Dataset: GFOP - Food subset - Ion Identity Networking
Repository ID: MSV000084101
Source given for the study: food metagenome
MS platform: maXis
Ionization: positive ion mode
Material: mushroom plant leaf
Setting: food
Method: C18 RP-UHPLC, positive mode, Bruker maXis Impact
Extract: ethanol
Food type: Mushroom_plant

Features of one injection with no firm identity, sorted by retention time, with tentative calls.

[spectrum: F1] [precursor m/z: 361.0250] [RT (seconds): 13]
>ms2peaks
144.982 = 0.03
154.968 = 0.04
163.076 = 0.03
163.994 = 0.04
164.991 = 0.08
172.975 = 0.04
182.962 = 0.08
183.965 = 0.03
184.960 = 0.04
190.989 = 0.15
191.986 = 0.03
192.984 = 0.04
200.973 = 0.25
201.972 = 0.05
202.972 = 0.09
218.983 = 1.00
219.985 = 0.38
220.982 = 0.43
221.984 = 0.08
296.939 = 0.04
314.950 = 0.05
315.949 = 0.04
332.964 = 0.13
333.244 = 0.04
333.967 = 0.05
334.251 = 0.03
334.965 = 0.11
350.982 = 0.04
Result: Likely inorganic or metal-containing ion.

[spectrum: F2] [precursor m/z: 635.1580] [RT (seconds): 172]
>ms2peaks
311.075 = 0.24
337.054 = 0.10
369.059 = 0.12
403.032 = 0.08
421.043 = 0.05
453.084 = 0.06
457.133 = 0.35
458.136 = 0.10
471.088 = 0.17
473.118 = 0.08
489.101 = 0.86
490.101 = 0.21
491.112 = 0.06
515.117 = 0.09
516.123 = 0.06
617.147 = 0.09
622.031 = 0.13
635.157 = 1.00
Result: Likely formula C27H32O16 ([M+Na]+, ion C27H32NaO16+). Likely class: Flavonoids.
Peaks: m/z 337.054 C15H13O9+; m/z 369.059 C17H14NaO8+; m/z 457.133 C18H26NaO12+ (loss of C9H6O4); m/z 489.101 C21H22NaO12+ (loss of C6H10O4); m/z 515.117 C23H24NaO12+ (loss of C4H8O4); m/z 617.147 C27H30NaO15+ (loss of H2O); m/z 635.157 precursor

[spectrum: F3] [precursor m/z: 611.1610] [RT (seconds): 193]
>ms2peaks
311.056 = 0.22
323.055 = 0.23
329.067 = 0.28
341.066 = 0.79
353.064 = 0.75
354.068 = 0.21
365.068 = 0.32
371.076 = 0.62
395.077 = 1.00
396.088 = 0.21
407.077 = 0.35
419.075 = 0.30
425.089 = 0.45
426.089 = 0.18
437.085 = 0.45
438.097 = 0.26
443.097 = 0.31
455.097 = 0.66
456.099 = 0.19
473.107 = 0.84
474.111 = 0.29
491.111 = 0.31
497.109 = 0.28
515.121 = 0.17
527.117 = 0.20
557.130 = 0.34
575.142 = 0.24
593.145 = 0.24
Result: Composition C27H31O16+; not identified further.

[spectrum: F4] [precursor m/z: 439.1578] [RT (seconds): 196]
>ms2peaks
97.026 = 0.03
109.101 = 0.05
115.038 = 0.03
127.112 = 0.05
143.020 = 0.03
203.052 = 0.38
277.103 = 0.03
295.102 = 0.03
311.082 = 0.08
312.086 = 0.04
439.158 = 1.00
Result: Best ion formula, uncertain: C19H28NaO10+.
Peaks: m/z 97.026 C3H6NaO2+; m/z 109.101 C8H13+; m/z 115.038 C5H7O3+; m/z 127.112 C8H15O+; m/z 203.052 C6H12NaO6+; m/z 295.102 C11H19O9+ (loss of C8H9NaO); m/z 439.158 precursor

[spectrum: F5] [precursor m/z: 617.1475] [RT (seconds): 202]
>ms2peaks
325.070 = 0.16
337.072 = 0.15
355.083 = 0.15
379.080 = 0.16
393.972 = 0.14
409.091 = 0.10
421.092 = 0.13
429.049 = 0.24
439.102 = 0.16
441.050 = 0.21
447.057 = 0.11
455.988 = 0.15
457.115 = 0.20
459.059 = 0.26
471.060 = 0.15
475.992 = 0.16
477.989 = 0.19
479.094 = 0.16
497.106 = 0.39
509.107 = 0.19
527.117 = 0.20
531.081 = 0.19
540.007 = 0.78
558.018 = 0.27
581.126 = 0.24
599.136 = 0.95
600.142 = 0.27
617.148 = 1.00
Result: [M+Na]+ of C27H30O15; best candidate, uncertain: Vicenin 2, O=c1cc(-c2ccc(O)cc2)oc2c(C3OC(CO)C(O)C(O)C3O)c(O)c(C3OC(CO)C(O)C(O)C3O)c(O)c12.

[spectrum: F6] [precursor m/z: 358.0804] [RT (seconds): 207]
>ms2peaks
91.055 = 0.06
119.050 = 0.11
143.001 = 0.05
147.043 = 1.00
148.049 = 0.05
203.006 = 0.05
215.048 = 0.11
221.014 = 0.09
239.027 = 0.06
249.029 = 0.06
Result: No confident match or formula.

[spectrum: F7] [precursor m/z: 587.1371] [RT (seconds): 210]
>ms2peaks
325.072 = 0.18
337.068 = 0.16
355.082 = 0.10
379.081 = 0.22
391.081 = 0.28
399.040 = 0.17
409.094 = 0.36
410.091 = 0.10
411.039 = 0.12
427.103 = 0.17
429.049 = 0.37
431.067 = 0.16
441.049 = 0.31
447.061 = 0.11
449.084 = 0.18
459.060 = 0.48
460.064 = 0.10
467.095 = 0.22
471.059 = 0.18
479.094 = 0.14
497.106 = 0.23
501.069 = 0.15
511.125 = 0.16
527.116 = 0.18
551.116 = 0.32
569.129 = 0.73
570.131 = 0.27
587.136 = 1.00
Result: Composition C26H28NaO14+; not identified further.

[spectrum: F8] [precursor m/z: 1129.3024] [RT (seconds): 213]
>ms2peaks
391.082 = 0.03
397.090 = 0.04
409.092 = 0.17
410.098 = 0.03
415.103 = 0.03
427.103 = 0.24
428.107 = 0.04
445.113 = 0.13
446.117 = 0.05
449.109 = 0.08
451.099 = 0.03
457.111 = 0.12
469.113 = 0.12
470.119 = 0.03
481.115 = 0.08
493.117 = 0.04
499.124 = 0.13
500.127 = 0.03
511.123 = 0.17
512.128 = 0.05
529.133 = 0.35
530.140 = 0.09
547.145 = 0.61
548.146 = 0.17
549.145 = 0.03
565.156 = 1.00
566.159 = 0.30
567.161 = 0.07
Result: Composition C52H57O28+; not identified further. This ion alone may not settle the call. Some main peaks are unassigned, so the spectrum may be mixed.

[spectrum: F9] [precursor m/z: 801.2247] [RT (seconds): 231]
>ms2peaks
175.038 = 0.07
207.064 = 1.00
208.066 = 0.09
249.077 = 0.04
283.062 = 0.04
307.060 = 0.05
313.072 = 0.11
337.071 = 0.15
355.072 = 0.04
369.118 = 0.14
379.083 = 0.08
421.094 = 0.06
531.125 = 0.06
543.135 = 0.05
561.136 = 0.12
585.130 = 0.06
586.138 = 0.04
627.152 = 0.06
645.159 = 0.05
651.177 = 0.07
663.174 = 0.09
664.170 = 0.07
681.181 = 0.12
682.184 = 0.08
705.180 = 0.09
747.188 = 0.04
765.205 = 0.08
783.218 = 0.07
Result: [M+H]+ of C38H40O19; a weak lead is 2''-O-(6-sinapoylglucosyl)isovitexin, COc1cc(C=CC(=O)OCC2OC(OC3C(c4c(O)cc5oc(-c6ccc(O)cc6)cc(=O)c5c4O)OC(CO)C(O)C3O)C(O)C(O)C2O)cc(OC)c1O or something close to it.
Peaks: m/z 175.038 C10H7O3+; m/z 207.064 C11H11O4+; m/z 249.077 C13H13O5+; m/z 307.060 C18H11O5+; m/z 337.071 C19H13O6+; m/z 369.118 C17H21O9+; m/z 543.135 C23H27O15+; m/z 585.130 C21H29O19+; m/z 651.177 C26H35O19+ (loss of C12H6); m/z 681.181 C34H33O15+ (loss of C4H8O4); m/z 705.180 C36H33O15+ (loss of C2H8O4); m/z 765.205 C38H37O17+ (loss of 2 H2O)
Candidates for C38H40O19 [M+H]+, with the chance of each: COc1cc(C=CC(=O)OC2C(c3c(O)c(C4OC(CO)C(O)C(O)C4O)c(O)c4c(=O)cc(-c5ccc(O)cc5)oc34)OC(CO)C(O)C2O)cc(OC)c1O (0.30); 2''-O-(6-sinapoylglucosyl)isovitexin, COc1cc(C=CC(=O)OCC2OC(OC3C(c4c(O)cc5oc(-c6ccc(O)cc6)cc(=O)c5c4O)OC(CO)C(O)C3O)C(O)C(O)C2O)cc(OC)c1O (0.19); 6'''-O-Sinapoylsaponarin, COc1cc(C=CC(=O)OCC2OC(Oc3cc4oc(-c5ccc(O)cc5)cc(=O)c4c(O)c3C3OC(CO)C(O)C(O)C3O)C(O)C(O)C2O)cc(OC)c1O (0.10); COc1cc(C=CC(=O)OC2C(c3c(O)c(C4OC(CO)C(O)C(O)C4O)c4oc(-c5ccc(O)cc5)cc(=O)c4c3O)OC(CO)C(O)C2O)cc(OC)c1O (0.10); something else (0.31)

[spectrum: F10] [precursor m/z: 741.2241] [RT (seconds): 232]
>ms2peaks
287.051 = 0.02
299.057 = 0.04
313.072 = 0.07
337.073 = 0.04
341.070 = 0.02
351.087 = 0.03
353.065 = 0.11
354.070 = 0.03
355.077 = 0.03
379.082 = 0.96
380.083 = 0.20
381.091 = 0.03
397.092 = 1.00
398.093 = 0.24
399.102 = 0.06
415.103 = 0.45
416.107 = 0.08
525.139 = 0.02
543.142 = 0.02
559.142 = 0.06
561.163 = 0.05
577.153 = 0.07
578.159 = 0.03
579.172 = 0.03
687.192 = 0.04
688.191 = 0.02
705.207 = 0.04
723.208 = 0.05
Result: [M+H]+ of C33H40O19; a weak lead is CC1OC(OC2C(c3c(OC4OC(CO)C(O)C(O)C4O)cc4oc(-c5ccc(O)cc5)cc(=O)c4c3O)OC(CO)C(O)C2O)C(O)C(O)C1O or something close to it. Likely class: Flavonoids.
Peaks: m/z 353.065 C19H13O7+; m/z 379.082 C21H15O7+; m/z 397.092 C21H17O8+; m/z 399.102 C28H15O3+; m/z 415.103 C21H19O9+; m/z 687.192 C33H35O16+ (loss of 3 H2O)

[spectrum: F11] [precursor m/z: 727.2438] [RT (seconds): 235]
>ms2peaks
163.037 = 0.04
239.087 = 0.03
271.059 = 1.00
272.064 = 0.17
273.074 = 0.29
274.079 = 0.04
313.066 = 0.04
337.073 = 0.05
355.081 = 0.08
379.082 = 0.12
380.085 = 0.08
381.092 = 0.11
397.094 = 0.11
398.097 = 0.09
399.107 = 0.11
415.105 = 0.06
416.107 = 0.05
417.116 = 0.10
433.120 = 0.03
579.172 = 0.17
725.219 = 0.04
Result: Ranked ion formulas (unconfirmed): C27H44N4O17P+, score 0.15.

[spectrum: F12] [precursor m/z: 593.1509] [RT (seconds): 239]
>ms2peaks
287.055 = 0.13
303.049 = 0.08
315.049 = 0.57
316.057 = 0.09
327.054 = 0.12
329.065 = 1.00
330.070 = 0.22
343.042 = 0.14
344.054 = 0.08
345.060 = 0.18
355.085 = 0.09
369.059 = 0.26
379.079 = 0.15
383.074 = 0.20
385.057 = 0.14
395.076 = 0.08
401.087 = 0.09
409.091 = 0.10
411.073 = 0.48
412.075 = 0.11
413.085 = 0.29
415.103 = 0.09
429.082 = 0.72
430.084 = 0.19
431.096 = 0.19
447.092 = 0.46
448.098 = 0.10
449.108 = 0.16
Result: Likely formula C27H28O15 ([M+H]+, ion C27H29O15+).

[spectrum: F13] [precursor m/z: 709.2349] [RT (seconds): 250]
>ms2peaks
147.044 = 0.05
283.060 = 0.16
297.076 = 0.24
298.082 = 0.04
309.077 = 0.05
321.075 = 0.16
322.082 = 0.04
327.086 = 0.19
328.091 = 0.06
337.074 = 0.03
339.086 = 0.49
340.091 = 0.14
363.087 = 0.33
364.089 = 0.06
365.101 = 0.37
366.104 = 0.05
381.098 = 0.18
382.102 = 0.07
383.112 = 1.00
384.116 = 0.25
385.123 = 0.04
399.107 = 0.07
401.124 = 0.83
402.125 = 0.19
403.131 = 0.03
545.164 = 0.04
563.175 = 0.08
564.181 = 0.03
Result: Best ion formula, uncertain: C33H41O17+.
Peaks: m/z 147.044 C9H7O2+; m/z 283.060 C16H11O5+; m/z 297.076 C17H13O5+; m/z 309.077 C18H13O5+; m/z 321.075 C19H13O5+; m/z 327.086 C18H15O6+; m/z 339.086 C19H15O6+; m/z 363.087 C21H15O6+; m/z 365.101 C21H17O6+; m/z 383.112 C21H19O7+; m/z 399.107 C21H19O8+; m/z 401.124 C21H21O8+; m/z 563.175 C27H31O13+ (loss of C6H10O4)

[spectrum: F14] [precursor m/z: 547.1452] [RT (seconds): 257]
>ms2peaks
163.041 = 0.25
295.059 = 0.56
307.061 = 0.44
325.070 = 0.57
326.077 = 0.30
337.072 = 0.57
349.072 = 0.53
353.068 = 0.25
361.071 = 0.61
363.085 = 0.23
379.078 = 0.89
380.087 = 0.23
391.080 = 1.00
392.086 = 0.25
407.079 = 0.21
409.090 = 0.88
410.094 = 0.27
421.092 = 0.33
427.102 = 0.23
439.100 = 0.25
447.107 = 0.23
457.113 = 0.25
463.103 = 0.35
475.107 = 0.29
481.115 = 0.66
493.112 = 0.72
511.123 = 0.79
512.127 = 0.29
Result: Composition C26H27O13+; not identified further.

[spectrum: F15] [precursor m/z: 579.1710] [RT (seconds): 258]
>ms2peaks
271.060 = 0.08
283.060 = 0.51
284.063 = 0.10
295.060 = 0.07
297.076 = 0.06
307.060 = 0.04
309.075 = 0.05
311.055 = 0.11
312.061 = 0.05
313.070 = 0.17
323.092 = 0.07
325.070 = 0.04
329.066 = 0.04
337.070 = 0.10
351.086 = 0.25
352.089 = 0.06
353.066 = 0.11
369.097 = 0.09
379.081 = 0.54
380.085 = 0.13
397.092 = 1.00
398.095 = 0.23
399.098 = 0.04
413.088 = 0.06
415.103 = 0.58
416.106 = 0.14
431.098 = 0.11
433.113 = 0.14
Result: [M+H]+ of C27H30O14; probably isovitexin 2''-O-rhamnoside, CC1OC(OC2C(c3c(O)cc4oc(-c5ccc(O)cc5)cc(=O)c4c3O)OC(CO)C(O)C2O)C(O)C(O)C1O or a near isomer.
Peaks: m/z 271.060 C15H11O5+; m/z 283.060 C16H11O5+; m/z 295.060 C17H11O5+; m/z 297.076 C17H13O5+; m/z 307.060 C18H11O5+; m/z 309.075 C18H13O5+; m/z 311.055 C17H11O6+; m/z 313.070 C17H13O6+; m/z 323.092 C19H15O5+; m/z 325.070 C18H13O6+; m/z 329.066 C17H13O7+; m/z 337.070 C19H13O6+; m/z 351.086 C20H15O6+; m/z 353.066 C19H13O7+; m/z 369.097 C20H17O7+; m/z 397.092 C21H17O8+ (loss of C6H14O6); m/z 413.088 C21H17O9+ (loss of C6H14O5); m/z 415.103 C21H19O9+ (loss of C6H12O5); m/z 431.098 C21H19O10+ (loss of C6H12O4); m/z 433.113 C21H21O10+ (loss of C6H10O4)

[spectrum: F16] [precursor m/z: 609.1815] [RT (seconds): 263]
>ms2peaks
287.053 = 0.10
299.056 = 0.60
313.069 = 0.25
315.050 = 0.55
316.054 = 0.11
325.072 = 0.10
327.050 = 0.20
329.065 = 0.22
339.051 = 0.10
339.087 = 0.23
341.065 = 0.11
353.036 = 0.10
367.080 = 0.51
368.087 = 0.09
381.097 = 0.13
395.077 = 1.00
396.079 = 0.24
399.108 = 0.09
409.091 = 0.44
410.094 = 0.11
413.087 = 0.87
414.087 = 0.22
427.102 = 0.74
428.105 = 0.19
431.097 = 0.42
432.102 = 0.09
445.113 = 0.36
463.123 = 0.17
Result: Composition C28H33O15+; not identified further. Likely class: Flavonoids.
Peaks: m/z 315.050 C16H11O7+; m/z 327.050 C17H11O7+; m/z 329.065 C17H13O7+; m/z 339.051 C18H11O7+; m/z 339.087 C19H15O6+; m/z 341.065 C18H13O7+; m/z 353.036 C11H13O13+; m/z 367.080 C20H15O7+; m/z 381.097 C21H17O7+; m/z 399.108 C21H19O8+; m/z 413.087 C21H17O9+ (loss of C7H16O6); m/z 427.102 C22H19O9+ (loss of C6H14O6); m/z 431.097 C21H19O10+ (loss of C7H14O5); m/z 445.113 C22H21O10+ (loss of C6H12O5); m/z 463.123 C22H23O11+ (loss of C6H10O4)

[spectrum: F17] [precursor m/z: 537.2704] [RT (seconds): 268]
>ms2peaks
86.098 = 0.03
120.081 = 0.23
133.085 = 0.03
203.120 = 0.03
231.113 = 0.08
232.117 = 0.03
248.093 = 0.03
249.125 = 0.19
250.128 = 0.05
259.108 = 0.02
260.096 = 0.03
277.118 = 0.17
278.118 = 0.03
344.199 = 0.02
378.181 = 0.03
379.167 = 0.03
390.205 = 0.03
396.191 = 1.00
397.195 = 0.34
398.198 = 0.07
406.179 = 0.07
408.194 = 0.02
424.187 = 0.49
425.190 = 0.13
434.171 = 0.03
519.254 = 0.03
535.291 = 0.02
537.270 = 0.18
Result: Likely formula C29H36N4O6 ([M+H]+, ion C29H37N4O6+).
Peaks: m/z 120.081 C8H10N+; m/z 231.113 C13H15N2O2+; m/z 277.118 C14H17N2O4+; m/z 396.191 C22H26N3O4+ (loss of C7H11NO2); m/z 424.187 C23H26N3O5+ (loss of C6H11NO); m/z 537.270 precursor

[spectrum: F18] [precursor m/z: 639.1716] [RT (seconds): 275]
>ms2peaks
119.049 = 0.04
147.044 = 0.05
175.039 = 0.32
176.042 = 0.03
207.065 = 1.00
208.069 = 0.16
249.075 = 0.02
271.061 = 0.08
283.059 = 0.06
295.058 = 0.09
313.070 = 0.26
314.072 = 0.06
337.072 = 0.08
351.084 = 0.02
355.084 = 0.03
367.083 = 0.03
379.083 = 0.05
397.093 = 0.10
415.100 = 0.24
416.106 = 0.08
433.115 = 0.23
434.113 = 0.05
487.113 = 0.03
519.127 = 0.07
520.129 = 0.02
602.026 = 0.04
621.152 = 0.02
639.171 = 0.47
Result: [M+H]+ of C32H30O14; a weak lead is COc1cc(C=CC(=O)OC2C(c3c(O)cc4oc(-c5ccc(O)cc5)cc(=O)c4c3O)OC(CO)C(O)C2O)cc(OC)c1O or something close to it. Likely class: Flavonoids.
Peaks: m/z 147.044 C9H7O2+; m/z 175.039 C10H7O3+; m/z 207.065 C11H11O4+; m/z 313.070 C17H13O6+; m/z 337.072 C19H13O6+; m/z 639.171 precursor
Candidates for C32H30O14 [M+H]+, with the chance of each: COc1cc(C=CC(=O)OC2C(c3c(O)cc4oc(-c5ccc(O)cc5)cc(=O)c4c3O)OC(CO)C(O)C2O)cc(OC)c1O (0.35); COc1cc(C=CC(=O)Oc2cc3oc(-c4ccc(O)cc4)cc(=O)c3c(O)c2C2OC(CO)C(O)C(O)C2O)cc(OC)c1O (0.04); COc1cc(C=CC(=O)OCC2OC(c3c(O)cc4oc(-c5ccc(O)cc5)cc(=O)c4c3O)C(O)C(O)C2O)cc(OC)c1O (in silico) (0.03); something else (0.58)

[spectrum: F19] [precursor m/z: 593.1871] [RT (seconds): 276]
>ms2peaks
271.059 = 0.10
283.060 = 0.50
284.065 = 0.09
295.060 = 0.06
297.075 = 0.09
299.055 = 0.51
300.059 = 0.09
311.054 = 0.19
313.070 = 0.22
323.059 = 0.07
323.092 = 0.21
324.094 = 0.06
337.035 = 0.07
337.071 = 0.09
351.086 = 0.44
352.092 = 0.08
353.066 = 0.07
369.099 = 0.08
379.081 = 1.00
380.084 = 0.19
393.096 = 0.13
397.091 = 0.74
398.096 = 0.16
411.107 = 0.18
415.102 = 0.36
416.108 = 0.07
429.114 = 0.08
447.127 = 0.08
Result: Likely formula C28H32O14 ([M+H]+, ion C28H33O14+).
Peaks: m/z 271.059 C15H11O5+; m/z 283.060 C16H11O5+; m/z 295.060 C17H11O5+; m/z 299.055 C16H11O6+; m/z 311.054 C17H11O6+; m/z 313.070 C17H13O6+; m/z 323.092 C19H15O5+; m/z 337.071 C19H13O6+; m/z 351.086 C20H15O6+; m/z 353.066 C19H13O7+; m/z 397.091 C21H17O8+ (loss of C7H16O6); m/z 411.107 C22H19O8+ (loss of C6H14O6); m/z 415.102 C21H19O9+ (loss of C7H14O5)
